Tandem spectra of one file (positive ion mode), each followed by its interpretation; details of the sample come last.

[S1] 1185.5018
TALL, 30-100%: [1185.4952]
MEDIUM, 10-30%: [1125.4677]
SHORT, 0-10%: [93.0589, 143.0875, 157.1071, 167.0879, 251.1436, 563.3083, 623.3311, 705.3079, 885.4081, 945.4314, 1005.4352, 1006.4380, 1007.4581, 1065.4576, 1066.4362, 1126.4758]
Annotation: Losses from the precursor: C6H12O6 to 1005.4352. No confident formula. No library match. Retention 5.5 min.

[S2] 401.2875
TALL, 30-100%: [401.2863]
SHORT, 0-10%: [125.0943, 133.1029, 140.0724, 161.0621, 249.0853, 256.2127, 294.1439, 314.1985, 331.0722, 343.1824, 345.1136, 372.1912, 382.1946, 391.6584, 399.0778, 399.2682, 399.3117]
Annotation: Ion formula probably C20H42NaO6+. Another ion of the same compound would help confirm this. Retention 5.6 min.

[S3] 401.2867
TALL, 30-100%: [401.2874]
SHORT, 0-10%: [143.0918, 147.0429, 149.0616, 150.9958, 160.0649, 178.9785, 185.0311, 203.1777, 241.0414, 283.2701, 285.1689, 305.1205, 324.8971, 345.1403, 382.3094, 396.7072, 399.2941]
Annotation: Ion formula probably C20H42NaO6+. Another ion of the same compound would help confirm this. Retention 5.6 min.

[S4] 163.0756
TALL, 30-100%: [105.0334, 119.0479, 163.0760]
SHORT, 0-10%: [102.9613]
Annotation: Ion C10H11O2+, likely [M+H]+ of C10H10O2; structure open. Retention 5.6 min.

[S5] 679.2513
TALL, 30-100%: [351.1198 [C19H20NaO5+]]
MEDIUM, 10-30%: [337.1036 [C18H18NaO5+], 352.1215, 365.1364]
SHORT, 0-10%: [338.1122, 353.1248, 366.1399]
Annotation: Ion formula probably C38H40NaO10+. Retention 5.6 min.

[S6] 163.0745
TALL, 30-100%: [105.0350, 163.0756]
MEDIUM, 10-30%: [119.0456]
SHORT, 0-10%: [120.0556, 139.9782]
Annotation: Ion formula probably C10H11O2+. This scan alone may not settle the call. Retention 5.6 min.

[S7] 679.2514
TALL, 30-100%: [351.1203, 365.1348 [C20H22NaO5+]]
MEDIUM, 10-30%: [337.1068 [C20H17O5+], 352.1234, 366.1384]
SHORT, 0-10%: [146.0945, 329.1908, 338.1087, 349.2110, 353.1260, 365.0737, 367.1380, 385.2159, 490.2477, 675.8535, 677.3408, 677.4434]
Annotation: Ion formula probably C38H40NaO10+. Retention 5.6 min.

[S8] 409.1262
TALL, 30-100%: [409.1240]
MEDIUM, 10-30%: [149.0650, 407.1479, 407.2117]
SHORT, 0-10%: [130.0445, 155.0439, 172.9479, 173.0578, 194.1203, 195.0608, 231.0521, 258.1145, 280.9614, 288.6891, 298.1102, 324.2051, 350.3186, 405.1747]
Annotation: Ion formula probably C21H22NaO7+. This scan alone may not settle the call. Retention 5.6 min.

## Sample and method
Organism: Homo sapiens
MS platform: maXis
Sample: material: feces
Study: Danone fermentation study
Keywords: fecal, fermentation, fermented foods
